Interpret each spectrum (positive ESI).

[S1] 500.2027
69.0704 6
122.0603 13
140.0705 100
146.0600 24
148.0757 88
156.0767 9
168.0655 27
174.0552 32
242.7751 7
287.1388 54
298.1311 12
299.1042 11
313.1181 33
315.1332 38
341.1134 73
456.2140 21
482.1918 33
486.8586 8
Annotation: Candidate ion formulas, none certain: C25H30N3O8+ 0.85. The first would be C25H29N3O8 as [M+H]+. If C25H30N3O8+: fragment formulas: 341.1134 C18H17N2O5+, 287.1388 C16H19N2O3+, 148.0757 C9H10NO+, 140.0705 C7H10NO2+. Losses from the precursor: H2O to 482.1918, CO2 to 456.2140. Elutes at 2.4 min.

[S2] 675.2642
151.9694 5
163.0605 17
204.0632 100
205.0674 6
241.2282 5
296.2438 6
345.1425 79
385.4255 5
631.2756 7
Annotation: Small ions: 163.0605 C6H11O5+. Often a marker: 163.0605 (hexose oxonium); isomers are possible. Elutes at 2.7 min.

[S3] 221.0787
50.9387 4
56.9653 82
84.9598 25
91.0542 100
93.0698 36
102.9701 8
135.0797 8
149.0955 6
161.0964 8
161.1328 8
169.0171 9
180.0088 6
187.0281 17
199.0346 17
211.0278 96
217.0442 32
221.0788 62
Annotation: Small ions: 93.0698 C7H9+, 91.0542 C7H7+. Often a marker: 91.0542 (benzyl or tropylium); isomers are possible. Elutes at 2.9 min.

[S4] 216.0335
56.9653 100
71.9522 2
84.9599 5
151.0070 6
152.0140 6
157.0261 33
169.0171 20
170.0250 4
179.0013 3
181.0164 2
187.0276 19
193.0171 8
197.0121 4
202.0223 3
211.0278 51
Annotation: Likely calcium adduct ion: CaC10H10NO2+. (p = 0.55). Elutes at 2.9 min.

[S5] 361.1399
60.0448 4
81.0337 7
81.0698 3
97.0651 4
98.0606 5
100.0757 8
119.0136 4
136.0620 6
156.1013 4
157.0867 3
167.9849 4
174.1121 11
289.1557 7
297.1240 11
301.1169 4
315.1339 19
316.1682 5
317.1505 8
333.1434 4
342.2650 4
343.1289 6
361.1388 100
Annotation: Candidate ion formulas, none certain: C18H21N2O6+ 0.68. The first would be C18H20N2O6 as [M+H]+. If C18H21N2O6+: peaks explained: 317.1505 C17H21N2O4+, 315.1339 C17H19N2O4+, 297.1240 C17H17N2O3+, 174.1121 C8H16NO3+. Losses from the precursor: H2O to 343.1289, CO2 to 317.1505, CH2O2 to 315.1339, CH2O2 + H2O to 297.1240. Elutes at 3.0 min.

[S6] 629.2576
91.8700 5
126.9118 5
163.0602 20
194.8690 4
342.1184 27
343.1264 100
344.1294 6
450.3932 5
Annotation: Candidate ion formulas, none certain: C27H42N4O11P+ 0.23. Small ions: 163.0602 C6H11O5+. Often a marker: 163.0602 (hexose oxonium); isomers are possible. Elutes at 3.1 min.

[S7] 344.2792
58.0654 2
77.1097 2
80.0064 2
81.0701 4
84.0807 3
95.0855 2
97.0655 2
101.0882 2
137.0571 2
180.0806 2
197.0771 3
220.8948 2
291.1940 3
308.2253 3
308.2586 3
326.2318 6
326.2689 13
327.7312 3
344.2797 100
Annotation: Main product ions: 326.2689 C19H36NO3+, 308.2586 C19H34NO2+, 84.0807 C5H10N+, 81.0701 C6H9+. Ion formula probably C19H38NO4+. Elutes at 3.1 min.

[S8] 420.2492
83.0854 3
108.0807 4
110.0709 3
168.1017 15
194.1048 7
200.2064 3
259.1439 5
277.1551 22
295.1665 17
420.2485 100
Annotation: Small ions: 110.0709 C5H8N3+, 108.0807 C7H10N+, 83.0854 C6H11+. Elutes at 3.3 min.

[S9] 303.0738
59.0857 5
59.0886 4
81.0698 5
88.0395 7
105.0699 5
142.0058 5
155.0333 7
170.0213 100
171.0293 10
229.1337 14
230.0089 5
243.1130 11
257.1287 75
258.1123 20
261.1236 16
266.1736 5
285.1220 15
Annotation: Small ions: 171.0293 C7H7O5+, 88.0395 C3H6NO2+. Elutes at 3.3 min.

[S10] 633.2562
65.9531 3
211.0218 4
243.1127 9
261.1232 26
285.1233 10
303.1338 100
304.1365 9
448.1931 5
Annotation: Candidate ion formulas, none certain: C36H38N2NaO7+ 0.10. Elutes at 3.3 min.

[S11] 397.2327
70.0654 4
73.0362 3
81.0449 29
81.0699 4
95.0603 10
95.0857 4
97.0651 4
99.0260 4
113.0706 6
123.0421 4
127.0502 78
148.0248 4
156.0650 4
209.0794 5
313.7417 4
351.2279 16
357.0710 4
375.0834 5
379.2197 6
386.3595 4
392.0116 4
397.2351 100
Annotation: Candidate ion formulas, none certain: C20H33N2O6+ 0.82. The first would be C20H32N2O6 as [M+H]+. If C20H33N2O6+: peaks explained: 351.2279 C19H31N2O4+, 127.0502 C5H7N2O2+, 81.0449 C4H5N2+. Losses from the precursor: CH2O2 to 351.2279. Elutes at 3.4 min.

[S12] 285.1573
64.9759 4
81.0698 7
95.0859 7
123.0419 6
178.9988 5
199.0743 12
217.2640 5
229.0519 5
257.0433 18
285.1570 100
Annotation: Small ions: 95.0859 C7H11+, 81.0698 C6H9+. Elutes at 3.7 min.

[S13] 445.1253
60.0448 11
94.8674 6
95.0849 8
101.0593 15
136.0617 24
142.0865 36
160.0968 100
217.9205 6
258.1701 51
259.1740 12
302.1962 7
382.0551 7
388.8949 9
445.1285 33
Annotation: Small ions: 160.0968 C7H14NO3+, 142.0865 C7H12NO2+, 136.0617 C5H6N5+. Often a marker: 136.0617 (protonated adenine); isomers are possible. Elutes at 3.8 min.

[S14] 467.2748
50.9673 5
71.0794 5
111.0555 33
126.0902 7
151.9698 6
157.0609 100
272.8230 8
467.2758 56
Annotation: Ion formula probably C24H39N2O7+. Another ion of the same compound would help confirm this. (p = 0.70). Elutes at 3.8 min.

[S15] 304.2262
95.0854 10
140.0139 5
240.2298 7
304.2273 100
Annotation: The ion is C19H30NO2+. This scan alone may not settle the call. Elutes at 3.9 min.

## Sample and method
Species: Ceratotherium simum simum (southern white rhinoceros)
MS platform: Q Exactive
Preparation in this study: Feces extracted with methanol-water (1:1); C18 reverse-phase UHPLC; Thermo Q Exactive, positive ESI, data-dependent LC-MS/MS.
Extract: methanol-water (1:1)
Latitude and longitude as deposited: 32.88 N, 117.23 W
Health: healthy
Setting: zoo
Sex: female
Material: feces
Method: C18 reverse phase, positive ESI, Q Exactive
Study: SD Zoo - Rhino fecal samples 2019
Accession: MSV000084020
